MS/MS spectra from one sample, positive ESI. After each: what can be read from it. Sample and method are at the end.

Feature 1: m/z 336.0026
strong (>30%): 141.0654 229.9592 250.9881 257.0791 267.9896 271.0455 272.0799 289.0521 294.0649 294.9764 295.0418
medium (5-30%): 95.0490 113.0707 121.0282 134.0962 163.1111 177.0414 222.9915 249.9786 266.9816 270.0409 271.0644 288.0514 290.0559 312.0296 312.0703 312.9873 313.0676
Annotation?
By mass alone: 134.0962 C9H12N+, 113.0707 C5H9N2O+, 95.0490 C6H7O+. Eluted at 1.4 min.

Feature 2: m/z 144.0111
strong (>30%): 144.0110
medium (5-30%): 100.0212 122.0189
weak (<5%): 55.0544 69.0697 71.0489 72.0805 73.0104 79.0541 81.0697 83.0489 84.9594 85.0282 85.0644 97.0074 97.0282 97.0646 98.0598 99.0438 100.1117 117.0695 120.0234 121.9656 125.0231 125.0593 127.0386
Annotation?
Neutral losses: CO2 to 100.0212. By mass alone: 85.0282 C4H5O2+. Eluted at 0.8 min.

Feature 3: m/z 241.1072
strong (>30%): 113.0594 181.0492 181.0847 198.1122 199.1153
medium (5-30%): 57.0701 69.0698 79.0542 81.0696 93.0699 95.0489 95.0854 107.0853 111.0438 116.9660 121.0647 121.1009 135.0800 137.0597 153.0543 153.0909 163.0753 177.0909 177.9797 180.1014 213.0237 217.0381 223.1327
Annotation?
Tentative composition C12H17O5+. This scan alone may not settle the call. Eluted at 2.0 min.
Fragment ions: 181.0847 C10H13O3+ | 181.0492 C9H9O4+ | 177.0909 C11H13O2+ | 163.0753 C10H11O2+ | 153.0909 C9H13O2+ | 153.0543 C8H9O3+ | 137.0597 C8H9O2+ | 135.0800 C9H11O+ | 121.0647 C8H9O+ | 113.0594 C6H9O2+ | 111.0438 C6H7O2+ | 107.0853 C8H11+ | 95.0854 C7H11+ | 95.0489 C6H7O+ | 93.0699 C7H9+ | 81.0696 C6H9+ | 79.0542 C6H7+ | 69.0698 C5H9+ | 57.0701 C4H9+

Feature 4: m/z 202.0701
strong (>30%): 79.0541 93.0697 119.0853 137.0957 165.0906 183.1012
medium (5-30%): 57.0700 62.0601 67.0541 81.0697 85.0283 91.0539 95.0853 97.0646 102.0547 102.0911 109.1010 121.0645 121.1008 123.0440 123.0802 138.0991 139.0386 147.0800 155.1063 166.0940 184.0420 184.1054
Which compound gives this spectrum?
Tentative composition C8H12NO5+. This scan alone may not settle the call. Much of the strong signal is not assigned to this ion. Eluted at 1.5 min.

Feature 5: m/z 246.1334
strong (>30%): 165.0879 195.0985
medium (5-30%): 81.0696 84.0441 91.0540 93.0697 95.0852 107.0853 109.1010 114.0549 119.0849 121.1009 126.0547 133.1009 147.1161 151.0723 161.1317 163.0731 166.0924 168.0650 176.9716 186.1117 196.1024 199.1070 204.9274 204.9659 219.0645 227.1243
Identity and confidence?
By mass alone: 126.0547 C6H8NO2+, 114.0549 C5H8NO2+, 109.1010 C8H13+, 107.0853 C8H11+, 95.0852 C7H11+, 93.0697 C7H9+, 84.0441 C4H6NO+, 81.0696 C6H9+. Eluted at 1.0 min.

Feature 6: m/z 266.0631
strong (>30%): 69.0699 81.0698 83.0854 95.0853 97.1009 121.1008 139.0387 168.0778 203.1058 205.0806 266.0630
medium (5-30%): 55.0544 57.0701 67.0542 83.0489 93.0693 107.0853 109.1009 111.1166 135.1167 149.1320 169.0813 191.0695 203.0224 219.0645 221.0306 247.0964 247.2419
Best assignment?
By mass alone: 139.0387 C7H7O3+, 83.0854 C6H11+, 83.0489 C5H7O+, 81.0698 C6H9+, 69.0699 C5H9+, 67.0542 C5H7+, 57.0701 C4H9+, 55.0544 C4H7+. Eluted at 1.2 min.

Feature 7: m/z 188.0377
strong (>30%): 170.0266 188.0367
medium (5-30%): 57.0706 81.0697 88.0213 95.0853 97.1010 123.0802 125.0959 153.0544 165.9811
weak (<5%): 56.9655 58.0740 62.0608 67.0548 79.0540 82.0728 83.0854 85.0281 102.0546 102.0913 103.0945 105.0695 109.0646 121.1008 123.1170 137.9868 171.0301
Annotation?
Neutral losses: H2O to 170.0266. By mass alone: 81.0697 C6H9+. Formula candidates: C7H10NO3S+ (score 0.25, explains 37%). Eluted at 1.5 min.

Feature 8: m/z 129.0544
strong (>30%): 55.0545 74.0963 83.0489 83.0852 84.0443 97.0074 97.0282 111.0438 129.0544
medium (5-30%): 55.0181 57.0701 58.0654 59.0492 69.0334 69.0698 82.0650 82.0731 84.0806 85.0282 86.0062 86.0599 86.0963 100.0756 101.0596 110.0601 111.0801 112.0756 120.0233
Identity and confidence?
Neutral losses: H2O to 111.0438, CH4O to 97.0282, CH2O2 to 83.0489, C2H2O3 to 55.0545. By mass alone: 111.0438 C6H7O2+, 101.0596 C5H9O2+, 97.0282 C5H5O2+, 85.0282 C4H5O2+, 84.0443 C4H6NO+, 83.0489 C5H7O+, 69.0698 C5H9+, 69.0334 C4H5O+, 59.0492 C3H7O+, 57.0701 C4H9+, 55.0545 C4H7+, 55.0181 C3H3O+. Often a marker: 84.0443 (glutamate or glutamine fragment); isomers are possible. Eluted at 1.2 min.

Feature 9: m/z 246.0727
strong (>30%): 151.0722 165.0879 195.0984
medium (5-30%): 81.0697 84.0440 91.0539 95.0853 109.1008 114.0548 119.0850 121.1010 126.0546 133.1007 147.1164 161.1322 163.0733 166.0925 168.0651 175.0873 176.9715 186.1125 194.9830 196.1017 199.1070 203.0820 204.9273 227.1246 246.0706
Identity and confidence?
The ion is C11H13NNaO4+. This ion alone may not settle the call. Much of the strong signal is not assigned to this ion. Eluted at 1.0 min.

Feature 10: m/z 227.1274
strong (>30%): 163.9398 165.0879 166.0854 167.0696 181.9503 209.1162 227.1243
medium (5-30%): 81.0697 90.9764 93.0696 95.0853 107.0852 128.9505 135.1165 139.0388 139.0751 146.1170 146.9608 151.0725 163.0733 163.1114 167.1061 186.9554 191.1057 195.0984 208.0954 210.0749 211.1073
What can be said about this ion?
Likely formula C12H18O4 ([M+H]+, ion C12H19O4+). Eluted at 0.8 min.

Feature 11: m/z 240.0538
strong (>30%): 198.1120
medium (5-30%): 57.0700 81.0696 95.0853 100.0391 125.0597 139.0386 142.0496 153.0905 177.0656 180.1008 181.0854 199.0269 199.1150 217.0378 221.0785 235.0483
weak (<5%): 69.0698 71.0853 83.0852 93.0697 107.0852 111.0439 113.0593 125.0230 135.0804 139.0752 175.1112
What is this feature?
By mass alone: 125.0597 C7H9O2+, 100.0391 C4H6NO2+, 95.0853 C7H11+, 81.0696 C6H9+, 57.0700 C4H9+. Eluted at 1.9 min.

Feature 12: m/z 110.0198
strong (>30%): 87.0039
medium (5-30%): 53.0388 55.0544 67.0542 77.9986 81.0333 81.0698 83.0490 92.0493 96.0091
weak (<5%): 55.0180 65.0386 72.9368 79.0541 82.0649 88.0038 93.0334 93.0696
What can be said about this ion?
No annotation. Eluted at 1.7 min.

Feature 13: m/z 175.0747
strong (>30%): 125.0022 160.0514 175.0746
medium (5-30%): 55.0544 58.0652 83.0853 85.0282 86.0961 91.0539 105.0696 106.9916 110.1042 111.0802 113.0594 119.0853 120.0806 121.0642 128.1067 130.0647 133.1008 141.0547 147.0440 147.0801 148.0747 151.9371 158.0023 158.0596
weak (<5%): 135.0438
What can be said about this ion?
Neutral losses: CO to 147.0801, C2H4 to 147.0440. By mass alone: 130.0647 C9H8N+, 128.1067 C7H14NO+, 121.0642 C8H9O+, 119.0853 C9H11+, 111.0802 C7H11O+, 105.0696 C8H9+, 91.0539 C7H7+, 86.0961 C5H12N+, 85.0282 C4H5O2+, 83.0853 C6H11+, 58.0652 C3H8N+, 55.0544 C4H7+. Often a marker: 130.0647 (indole methylene), 91.0539 (benzyl or tropylium), 86.0961 (leucine or isoleucine immonium); isomers are possible. Eluted at 1.2 min.

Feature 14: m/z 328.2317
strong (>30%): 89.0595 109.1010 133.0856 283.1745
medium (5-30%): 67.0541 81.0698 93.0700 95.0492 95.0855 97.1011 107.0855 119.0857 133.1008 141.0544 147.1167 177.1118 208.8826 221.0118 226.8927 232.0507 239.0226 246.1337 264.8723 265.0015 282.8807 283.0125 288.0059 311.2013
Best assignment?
Tentative composition C14H34NO7+. This scan alone may not settle the call. Eluted at 1.6 min.
Structure candidates for C14H30O7 [M+NH4]+, most likely first: CCOCCOCCOCCOCCOCCOCCO (0.18) | CCC(O)COCCOCCOCCOCCOCCO (0.04) | none of these (0.78)
Fragment ions: 283.1745 C12H27O7+ | 177.1118 C8H17O4+ | 147.1167 C11H15+ | 141.0544 C7H9O3+ | 133.1008 C10H13+ | 133.0856 C6H13O3+ | 119.0857 C9H11+ | 109.1010 C8H13+ | 107.0855 C8H11+ | 97.1011 C7H13+ | 95.0855 C7H11+ | 95.0492 C6H7O+ | 93.0700 C7H9+ | 89.0595 C4H9O2+ | 81.0698 C6H9+ | 67.0541 C5H7+

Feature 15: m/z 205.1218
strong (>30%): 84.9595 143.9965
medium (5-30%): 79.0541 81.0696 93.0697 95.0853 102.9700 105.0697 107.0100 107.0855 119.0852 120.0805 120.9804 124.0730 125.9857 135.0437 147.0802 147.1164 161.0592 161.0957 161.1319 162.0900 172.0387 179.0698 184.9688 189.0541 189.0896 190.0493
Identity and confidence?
Neutral losses: CO2 to 161.1319. By mass alone: 161.1319 C12H17+, 147.1164 C11H15+, 119.0852 C9H11+, 107.0855 C8H11+, 105.0697 C8H9+, 95.0853 C7H11+, 93.0697 C7H9+, 81.0696 C6H9+, 79.0541 C6H7+. Eluted at 1.7 min.

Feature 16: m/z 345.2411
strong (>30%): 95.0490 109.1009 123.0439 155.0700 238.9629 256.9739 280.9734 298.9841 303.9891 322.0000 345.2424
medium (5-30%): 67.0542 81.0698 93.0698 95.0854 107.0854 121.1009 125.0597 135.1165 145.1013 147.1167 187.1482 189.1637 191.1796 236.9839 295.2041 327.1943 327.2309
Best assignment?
The ion is C22H33O3+. Likely class: Prenol lipids. Eluted at 1.6 min.
Fragment ions: 345.2424 C22H33O3+ precursor | 327.2309 C22H31O2+ | 295.2041 C21H27O+ | 191.1796 C14H23+ | 189.1637 C14H21+ | 187.1482 C14H19+ | 155.0700 C8H11O3+ | 147.1167 C11H15+ | 145.1013 C11H13+ | 135.1165 C10H15+ | 125.0597 C7H9O2+ | 123.0439 C7H7O2+ | 109.1009 C8H13+ | 107.0854 C8H11+ | 95.0854 C7H11+ | 95.0490 C6H7O+ | 93.0698 C7H9+ | 81.0698 C6H9+ | 67.0542 C5H7+

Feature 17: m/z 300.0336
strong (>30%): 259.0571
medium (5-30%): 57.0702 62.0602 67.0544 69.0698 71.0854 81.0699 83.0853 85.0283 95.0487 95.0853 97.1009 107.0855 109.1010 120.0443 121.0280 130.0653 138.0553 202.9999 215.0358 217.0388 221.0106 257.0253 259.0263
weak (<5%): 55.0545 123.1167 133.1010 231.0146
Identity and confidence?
By mass alone: 130.0653 C9H8N+, 97.1009 C7H13+, 95.0853 C7H11+, 95.0487 C6H7O+, 85.0283 C4H5O2+, 83.0853 C6H11+, 81.0699 C6H9+, 71.0854 C5H11+, 69.0698 C5H9+, 67.0544 C5H7+, 62.0602 C2H8NO+, 57.0702 C4H9+. Eluted at 2.0 min.

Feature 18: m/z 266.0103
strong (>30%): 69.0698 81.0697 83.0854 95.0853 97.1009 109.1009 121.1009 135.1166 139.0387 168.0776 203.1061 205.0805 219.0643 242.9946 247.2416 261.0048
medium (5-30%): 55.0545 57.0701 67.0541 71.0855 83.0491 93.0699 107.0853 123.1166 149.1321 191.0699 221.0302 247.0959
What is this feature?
By mass alone: 139.0387 C7H7O3+, 57.0701 C4H9+, 55.0545 C4H7+. Eluted at 1.1 min.

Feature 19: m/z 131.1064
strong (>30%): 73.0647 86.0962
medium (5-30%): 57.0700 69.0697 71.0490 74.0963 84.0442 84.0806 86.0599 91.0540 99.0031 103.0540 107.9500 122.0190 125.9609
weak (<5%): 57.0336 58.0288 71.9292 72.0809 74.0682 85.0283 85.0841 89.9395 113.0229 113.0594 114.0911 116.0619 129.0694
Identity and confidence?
By mass alone: 86.0962 C5H12N+, 86.0599 C4H8NO+, 84.0806 C5H10N+, 74.0963 C4H12N+, 73.0647 C4H9O+, 71.0490 C4H7O+, 69.0697 C5H9+, 57.0700 C4H9+. Often a marker: 86.0962 (leucine or isoleucine immonium); isomers are possible. Eluted at 1.6 min.

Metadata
Organism: Alternaria
Mass spectrometer: Q Exactive
Material: fungal culture extract
Method: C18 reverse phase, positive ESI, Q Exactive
Extract: ethyl acetate
Time: 3 weeks
Dataset: Chemical and Genetic Fungal Diversity
Keywords: LCMS, ALTERNARIA
Repository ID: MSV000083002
